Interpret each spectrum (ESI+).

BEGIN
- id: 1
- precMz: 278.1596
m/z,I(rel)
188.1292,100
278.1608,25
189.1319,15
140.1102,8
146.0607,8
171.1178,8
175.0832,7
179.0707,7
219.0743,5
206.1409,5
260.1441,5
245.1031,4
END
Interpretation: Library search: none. Formula candidates: C12H24NO6+ (60% of fragment height). Retention time: 131 s.

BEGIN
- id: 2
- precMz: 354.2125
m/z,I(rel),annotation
204.1230,100,C9H18NO4+
354.2115,70,C15H32NO8+ precursor
160.0950,29,C7H14NO3+
336.1980,28,C15H30NO7+ (loss of H2O)
131.0866,17,C10H11+
209.0979,15,
220.1520,15,C10H22NO4+
326.2169,12,C14H32NO7+ (loss of CO)
248.1129,12,
243.1954,12,C14H27O3+
113.0684,11,
290.0145,11,
134.0383,11,
173.1328,11,C13H17+
END
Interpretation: Likely formula C15H31NO8 ([M+H]+, ion C15H32NO8+). A better scan would help confirm this. (p = 0.90). Retention time: 135 s.

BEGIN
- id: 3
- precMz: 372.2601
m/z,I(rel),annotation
372.2609,100,C16H38NO8+ precursor
327.2019,70,C14H31O8+ (loss of C2H7N)
354.2140,28,
177.1120,13,C8H17O4+
328.1997,12,C13H30NO8+ (loss of C3H8)
357.2140,8,
133.0874,7,C6H13O3+
355.2128,6,
370.2061,5,
336.2035,4,
198.1533,4,
326.2166,4,C14H32NO7+ (loss of C2H6O)
140.0690,4,
151.0968,3,C6H15O4+
END
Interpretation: Best ion formula, uncertain: C16H38NO8+. This spectrum alone may not be enough to confirm it. (p = 0.65). Retention time: 135 s.

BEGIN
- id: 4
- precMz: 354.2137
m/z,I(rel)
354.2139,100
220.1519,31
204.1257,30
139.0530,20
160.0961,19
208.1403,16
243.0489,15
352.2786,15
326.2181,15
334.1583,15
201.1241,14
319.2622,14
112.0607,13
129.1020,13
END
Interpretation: Ion formula C15H32NO8+; adduct and structure open. A better scan would help confirm this. Retention time: 135 s.

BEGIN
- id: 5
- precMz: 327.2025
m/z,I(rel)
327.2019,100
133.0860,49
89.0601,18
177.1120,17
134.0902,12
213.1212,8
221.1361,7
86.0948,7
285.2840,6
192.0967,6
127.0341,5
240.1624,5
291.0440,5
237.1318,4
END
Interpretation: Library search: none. Formula candidates: C15H27N4O4+ (71% of fragment height). Fragments with one fitting formula: 89.0601 C4H9O2+, 86.0948 C5H12N+. Commonly read as 89.0601 (polyethylene glycol unit), though other structures fit. Retention time: 137 s.

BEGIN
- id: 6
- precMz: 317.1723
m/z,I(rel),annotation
317.1729,100,C14H25N2O6+ precursor
173.1288,68,C8H17N2O2+
299.1631,67,C14H23N2O5+ (loss of H2O)
187.1054,56,C8H15N2O3+
188.1312,38,
207.0951,31,C7H15N2O5+
315.1429,29,
277.0730,28,
281.1519,27,C14H21N2O4+ (loss of 2 H2O)
208.1570,25,
149.0686,25,
170.0797,25,C8H12NO3+
257.2654,25,
301.1603,23,
END
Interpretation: Best ion formula, uncertain: C14H25N2O6+. A better scan would help confirm this. (p = 0.69). Retention time: 137 s.

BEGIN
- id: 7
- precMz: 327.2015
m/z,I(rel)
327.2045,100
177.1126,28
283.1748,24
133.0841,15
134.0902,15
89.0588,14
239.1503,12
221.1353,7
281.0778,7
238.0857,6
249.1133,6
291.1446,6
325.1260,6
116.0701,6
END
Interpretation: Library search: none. No confident formula. Fragments with one fitting formula: 116.0701 C5H10NO2+, 89.0588 C4H9O2+. Commonly read as 89.0588 (polyethylene glycol unit), though other structures fit. Retention time: 138 s.

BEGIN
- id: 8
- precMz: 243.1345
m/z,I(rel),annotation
197.1277,100,C10H17N2O2+ (loss of CH2O2)
243.1327,70,C11H19N2O4+ precursor
132.1035,38,C6H14NO2+
199.1434,11,C10H19N2O2+ (loss of CO2)
141.0597,10,
85.0498,8,
172.0577,8,
198.1287,7,
86.0980,7,C5H12N+
197.0965,7,
199.1734,7,
129.0674,6,C5H9N2O2+
END
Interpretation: [M+H]+ of C11H18N2O4; a weak lead is Pyroglutamylleucine, CC(C)CC(NC(=O)C1CCC(=O)N1)C(=O)O or something close to it. Likely class: Carboxylic acids and derivatives. (p = 0.51). Retention time: 138 s.
Ranked candidates for C11H18N2O4 [M+H]+: Pyroglutamylleucine, CC(C)CC(NC(=O)C1CCC(=O)N1)C(=O)O 0.43 | PyroglutamylIsoleucine, CCC(C)C(NC(=O)C1CCC(=O)N1)C(=O)O 0.09 | something else 0.48

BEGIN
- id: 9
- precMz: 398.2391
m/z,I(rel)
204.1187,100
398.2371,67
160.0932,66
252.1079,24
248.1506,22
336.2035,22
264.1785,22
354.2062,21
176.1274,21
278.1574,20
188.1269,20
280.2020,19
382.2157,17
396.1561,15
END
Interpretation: Best ion formula, uncertain: C17H36NO9+. A better scan would help confirm this. Retention time: 139 s.

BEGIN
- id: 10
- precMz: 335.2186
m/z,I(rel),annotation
205.1550,100,C9H21N2O3+
335.2166,69,C15H31N2O6+ precursor
187.1436,58,C9H19N2O2+
75.0919,49,C3H11N2+
188.1297,36,C9H18NO3+
170.1154,17,C9H16NO2+
317.2085,14,C15H29N2O5+ (loss of H2O)
299.2086,11,
130.0439,7,
261.1726,6,
206.1415,6,
262.1629,6,C12H24NO5+ (loss of C3H7NO)
228.0195,6,
330.1876,6,
END
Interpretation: [M+H]+ of C15H30N2O6; best candidate, uncertain: CC(C)(CO)C(O)C(=O)NCCCNC(=O)C(O)C(C)(C)CO. (p = 0.66). Retention time: 139 s.
Ranked candidates for C15H30N2O6 [M+H]+: CC(C)(CO)C(O)C(=O)NCCCNC(=O)C(O)C(C)(C)CO 0.66 | CC(C)(CO)CC(=O)NCC(O)CNC(=O)C(O)C(C)(C)CO 0.06 | something else 0.28

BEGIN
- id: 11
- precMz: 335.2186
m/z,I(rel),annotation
205.1559,100,C9H21N2O3+
335.2192,69,C15H31N2O6+ precursor
75.0928,39,C3H11N2+
187.1440,36,C9H19N2O2+
317.2072,29,C15H29N2O5+ (loss of H2O)
188.1263,18,C9H18NO3+
206.1577,11,
END
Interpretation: [M+H]+ of C15H30N2O6; best candidate, uncertain: CC(C)(CO)C(O)C(=O)NCCCNC(=O)C(O)C(C)(C)CO. (p = 0.67). Retention time: 139 s.
Ranked candidates for C15H30N2O6 [M+H]+: CC(C)(CO)C(O)C(=O)NCCCNC(=O)C(O)C(C)(C)CO 0.67 | CC(C)(CO)CC(=O)NCC(O)CNC(=O)C(O)C(C)(C)CO 0.06 | something else 0.27

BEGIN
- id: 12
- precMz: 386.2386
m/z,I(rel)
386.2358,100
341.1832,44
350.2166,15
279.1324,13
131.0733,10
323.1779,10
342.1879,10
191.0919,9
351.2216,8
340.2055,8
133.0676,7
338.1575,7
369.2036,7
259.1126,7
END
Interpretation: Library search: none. No confident formula. Losses from the precursor: 2 H2O to 350.2166, C2H7N to 341.1832. Retention time: 140 s.

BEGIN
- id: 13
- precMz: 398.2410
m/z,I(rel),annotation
204.1241,100,C9H18NO4+
354.2133,91,C15H32NO8+ (loss of C2H4O)
248.1467,46,C11H22NO5+
205.1319,39,
336.1943,36,
214.1287,28,
116.0704,24,C5H10NO2+
396.2021,23,
141.1073,22,
177.1280,22,C12H17O+
380.2239,21,C17H34NO8+ (loss of H2O)
160.0976,21,C7H14NO3+
177.1045,21,
144.0648,21,C6H10NO3+
END
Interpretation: Likely formula C17H35NO9 ([M+H]+, ion C17H36NO9+). A better scan would help confirm this. (p = 0.79). Retention time: 141 s.

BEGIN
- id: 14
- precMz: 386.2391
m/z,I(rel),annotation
386.2375,100,
341.1840,47,C18H26N2NaO3+ (loss of C2H7N)
342.1856,20,
384.2312,18,
368.2169,16,
86.0586,15,C4H8NO+
171.1103,14,C6H16N2NaO2+
384.2634,13,
173.0108,12,
140.0686,12,
89.0575,12,
201.1273,11,C14H17O+
267.2111,11,
372.8737,11,
END
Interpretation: Best ion formula, uncertain: C20H33N3NaO3+. A better scan would help confirm this. (p = 0.70). Retention time: 142 s.

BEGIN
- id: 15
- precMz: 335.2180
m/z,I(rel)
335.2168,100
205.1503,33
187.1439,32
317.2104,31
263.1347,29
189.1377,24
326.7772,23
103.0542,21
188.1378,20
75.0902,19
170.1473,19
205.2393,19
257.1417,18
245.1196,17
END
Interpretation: Best ion formula, uncertain: C15H31N2O6+. A better scan would help confirm this. Retention time: 142 s.

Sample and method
Species: Homo sapiens
Instrument: maXis
Study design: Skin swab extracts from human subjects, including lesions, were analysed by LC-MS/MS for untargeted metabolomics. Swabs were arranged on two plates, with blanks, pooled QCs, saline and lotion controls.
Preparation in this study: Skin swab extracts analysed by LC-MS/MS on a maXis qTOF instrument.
Run details: material: skin swab extract
Project: skin swabs
Repository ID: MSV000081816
